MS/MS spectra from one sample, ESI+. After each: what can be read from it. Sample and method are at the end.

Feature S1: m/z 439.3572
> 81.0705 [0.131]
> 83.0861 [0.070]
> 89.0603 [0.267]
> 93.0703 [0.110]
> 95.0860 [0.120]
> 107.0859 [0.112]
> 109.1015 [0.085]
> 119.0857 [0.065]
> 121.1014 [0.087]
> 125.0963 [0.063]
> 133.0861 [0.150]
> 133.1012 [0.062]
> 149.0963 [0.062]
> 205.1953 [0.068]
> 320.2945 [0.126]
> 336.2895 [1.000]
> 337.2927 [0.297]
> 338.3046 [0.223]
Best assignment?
Fragments with one fitting formula: 125.0963 C8H13O+, 121.1014 C9H13+, 119.0857 C9H11+, 109.1015 C8H13+, 107.0859 C8H11+, 95.0860 C7H11+, 93.0703 C7H9+, 89.0603 C4H9O2+, 83.0861 C6H11+, 81.0705 C6H9+. Commonly read as 89.0603 (polyethylene glycol unit), though other structures fit. Eluted at 290 s.

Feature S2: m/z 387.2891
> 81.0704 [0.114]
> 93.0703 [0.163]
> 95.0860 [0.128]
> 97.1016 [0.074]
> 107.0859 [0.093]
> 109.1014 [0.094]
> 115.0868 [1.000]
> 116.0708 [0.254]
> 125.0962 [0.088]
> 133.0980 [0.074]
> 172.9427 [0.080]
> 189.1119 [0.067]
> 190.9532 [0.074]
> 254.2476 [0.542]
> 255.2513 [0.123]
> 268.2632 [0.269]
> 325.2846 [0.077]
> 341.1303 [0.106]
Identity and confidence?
Fragments with one fitting formula: 116.0708 C5H10NO2+, 115.0868 C5H11N2O+, 109.1014 C8H13+, 107.0859 C8H11+, 97.1016 C7H13+, 95.0860 C7H11+, 93.0703 C7H9+, 81.0704 C6H9+. Eluted at 296 s.

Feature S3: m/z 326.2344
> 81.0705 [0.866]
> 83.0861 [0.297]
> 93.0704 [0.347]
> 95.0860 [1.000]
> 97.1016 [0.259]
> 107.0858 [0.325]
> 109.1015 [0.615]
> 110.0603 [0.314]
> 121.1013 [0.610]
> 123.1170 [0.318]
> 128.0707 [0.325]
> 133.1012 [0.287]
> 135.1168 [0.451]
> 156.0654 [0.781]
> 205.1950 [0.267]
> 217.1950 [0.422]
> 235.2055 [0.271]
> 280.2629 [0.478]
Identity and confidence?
Tentatively the lipid FA 16:2;O amide of glycine (C18H31NO4, [M+H]+). Eluted at 300 s.
Annotated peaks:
- 81.0705 C6H9+
- 83.0861 C6H11+
- 93.0704 C7H9+
- 95.0860 C7H11+
- 97.1016 C7H13+
- 107.0858 C8H11+
- 109.1015 C8H13+
- 110.0603 C6H8NO+
- 121.1013 C9H13+
- 123.1170 C9H15+
- 128.0707 C6H10NO2+ (loss of C12H22O2)
- 135.1168 C10H15+ (loss of C8H17NO4)
- 156.0654 C7H10NO3+ (loss of C11H22O)
- 205.1950 C15H25+ (loss of C3H7NO4)
- 217.1950 C16H25+ (loss of C2H7NO4)
- 235.2055 C16H27O+ (loss of C2H5NO3)

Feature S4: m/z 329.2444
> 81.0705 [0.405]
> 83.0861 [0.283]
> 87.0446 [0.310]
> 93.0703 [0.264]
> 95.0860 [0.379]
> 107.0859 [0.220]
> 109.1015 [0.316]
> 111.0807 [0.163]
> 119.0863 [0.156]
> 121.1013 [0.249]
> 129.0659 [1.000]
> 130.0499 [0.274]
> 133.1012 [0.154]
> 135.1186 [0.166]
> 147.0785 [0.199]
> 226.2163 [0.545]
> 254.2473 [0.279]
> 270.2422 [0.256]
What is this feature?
Best ion formula, uncertain: C20H34NaO2+. This ion alone may not settle the call. Eluted at 291 s.
Annotated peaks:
- 81.0705 C6H9+
- 83.0861 C6H11+
- 87.0446 C4H7O2+
- 93.0703 C7H9+
- 95.0860 C7H11+
- 107.0859 C8H11+
- 109.1015 C8H13+
- 111.0807 C7H11O+
- 119.0863 C9H11+
- 121.1013 C9H13+
- 147.0785 C8H12NaO+ (loss of C12H22O)

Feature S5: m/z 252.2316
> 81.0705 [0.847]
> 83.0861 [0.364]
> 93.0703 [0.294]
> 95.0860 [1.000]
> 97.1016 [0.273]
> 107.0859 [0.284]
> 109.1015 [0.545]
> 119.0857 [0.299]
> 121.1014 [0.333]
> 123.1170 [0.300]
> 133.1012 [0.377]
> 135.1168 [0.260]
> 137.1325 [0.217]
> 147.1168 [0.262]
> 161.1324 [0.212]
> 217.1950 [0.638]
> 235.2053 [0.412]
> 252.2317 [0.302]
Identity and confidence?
Tentatively the lipid FA 16:2 amide (C16H29NO, [M+H]+). Eluted at 298 s.
Annotated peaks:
- 81.0705 C6H9+ (loss of C10H21NO)
- 83.0861 C6H11+ (loss of C10H19NO)
- 93.0703 C7H9+ (loss of C9H21NO)
- 95.0860 C7H11+ (loss of C9H19NO)
- 97.1016 C7H13+ (loss of C9H17NO)
- 107.0859 C8H11+ (loss of C8H19NO)
- 109.1015 C8H13+ (loss of C8H17NO)
- 119.0857 C9H11+ (loss of C7H19NO)
- 121.1014 C9H13+ (loss of C7H17NO)
- 123.1170 C9H15+ (loss of C7H15NO)
- 135.1168 C10H15+ (loss of C6H15NO)
- 137.1325 C10H17+ (loss of C6H13NO)
- 217.1950 C16H25+ (loss of H2O + NH3)
- 235.2053 C16H27O+ (loss of NH3)
- 252.2317 precursor

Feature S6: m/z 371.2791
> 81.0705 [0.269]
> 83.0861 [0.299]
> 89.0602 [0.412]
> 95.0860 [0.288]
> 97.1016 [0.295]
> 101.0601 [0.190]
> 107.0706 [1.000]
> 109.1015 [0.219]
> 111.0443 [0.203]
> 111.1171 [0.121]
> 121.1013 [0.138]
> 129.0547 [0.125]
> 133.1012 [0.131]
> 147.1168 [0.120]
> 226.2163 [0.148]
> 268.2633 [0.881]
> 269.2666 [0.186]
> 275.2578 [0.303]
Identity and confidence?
Best ion formula, uncertain: C21H39O5+. This ion alone may not settle the call. Eluted at 309 s.
Annotated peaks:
- 81.0705 C6H9+
- 83.0861 C6H11+
- 95.0860 C7H11+
- 97.1016 C7H13+
- 101.0601 C5H9O2+
- 107.0706 C4H11O3+
- 109.1015 C8H13+
- 111.0443 C6H7O2+
- 111.1171 C8H15+
- 121.1013 C9H13+
- 129.0547 C6H9O3+
- 147.1168 C11H15+
- 275.2578 C16H35O3+ (loss of C5H4O2)

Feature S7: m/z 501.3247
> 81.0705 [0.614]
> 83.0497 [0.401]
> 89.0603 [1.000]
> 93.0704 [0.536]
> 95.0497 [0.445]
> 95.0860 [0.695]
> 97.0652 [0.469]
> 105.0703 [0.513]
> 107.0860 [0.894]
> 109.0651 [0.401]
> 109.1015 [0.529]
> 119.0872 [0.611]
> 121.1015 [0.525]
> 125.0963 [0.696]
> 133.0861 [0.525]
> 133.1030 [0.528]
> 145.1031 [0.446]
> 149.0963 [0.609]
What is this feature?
Fragments with one fitting formula: 125.0963 C8H13O+, 121.1015 C9H13+, 109.1015 C8H13+, 109.0651 C7H9O+, 107.0860 C8H11+, 105.0703 C8H9+, 97.0652 C6H9O+, 95.0860 C7H11+, 95.0497 C6H7O+, 93.0704 C7H9+, 89.0603 C4H9O2+, 83.0497 C5H7O+, 81.0705 C6H9+. Commonly read as 89.0603 (polyethylene glycol unit), though other structures fit. Eluted at 293 s.

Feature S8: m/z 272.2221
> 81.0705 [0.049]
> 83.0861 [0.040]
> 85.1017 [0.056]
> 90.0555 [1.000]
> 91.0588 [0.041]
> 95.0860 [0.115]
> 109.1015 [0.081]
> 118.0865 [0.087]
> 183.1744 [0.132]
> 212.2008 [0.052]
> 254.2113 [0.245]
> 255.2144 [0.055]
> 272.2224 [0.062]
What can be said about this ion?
Likely formula C15H29NO3 ([M+H]+, ion C15H30NO3+). Likely class: Carboxylic acids and derivatives. Eluted at 303 s.
Annotated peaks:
- 81.0705 C6H9+ (loss of C9H21NO3)
- 83.0861 C6H11+ (loss of C9H19NO3)
- 85.1017 C6H13+ (loss of C9H17NO3)
- 90.0555 C3H8NO2+ (loss of C12H22O)
- 95.0860 C7H11+ (loss of C8H19NO3)
- 109.1015 C8H13+ (loss of C7H17NO3)
- 118.0865 C5H12NO2+ (loss of C10H18O)
- 183.1744 C12H23O+ (loss of C3H7NO2)
- 212.2008 C13H26NO+ (loss of C2H4O2)
- 254.2113 C15H28NO2+ (loss of H2O)
- 272.2224 precursor
Chance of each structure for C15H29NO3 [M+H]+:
- 2-(dodecanoylamino)propanoic acid, CCCCCCCCCCCC(=O)NC(C)C(=O)O, p=0.20
- 3-(dodecanoylamino)propanoic acid, CCCCCCCCCCCC(=O)NCCC(=O)O, p=0.11
- N-Dodecanoyl-N-methylglycine, CCCCCCCCCCCC(=O)N(C)CC(=O)O, p=0.03
- something else, p=0.66

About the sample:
Organism: Homo sapiens
MS platform: Q Exactive
Study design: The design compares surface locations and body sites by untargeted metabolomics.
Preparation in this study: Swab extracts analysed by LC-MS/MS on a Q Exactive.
Run details: material: skin swab
Data set: MS Human habitat Group 3
